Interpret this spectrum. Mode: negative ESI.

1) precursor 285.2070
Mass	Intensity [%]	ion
59.0138	74.51	C2H3O2-
87.0084	39.53	C3H3O3- (loss of C13H26O)
99.9056	22.58
121.0295	37.89	C7H5O2- (loss of C9H24O2)
154.0772	19.19
185.9619	21.61
285.2072	100.00	C16H29O4- precursor
Call: Best ion formula, uncertain: C16H29O4-. Estimated probability 0.62. The spectrum may be mixed. Elutes at 13.0 min. CE 30.

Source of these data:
Sample origin: Caenorhabditis elegans
Instrument: Thermo Orbitrap ID-X Tribrid
Study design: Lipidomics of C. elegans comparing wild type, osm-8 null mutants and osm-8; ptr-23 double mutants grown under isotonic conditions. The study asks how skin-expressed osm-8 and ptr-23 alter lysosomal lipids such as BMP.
Time: day 1 adult
Material: whole worms (day 1 adults)
Medium: NGM plates with OP50, 51 mM NaCl
Genotype: osm-8(dr170) mutant
Method: negative mode lipidomics, C18
Project: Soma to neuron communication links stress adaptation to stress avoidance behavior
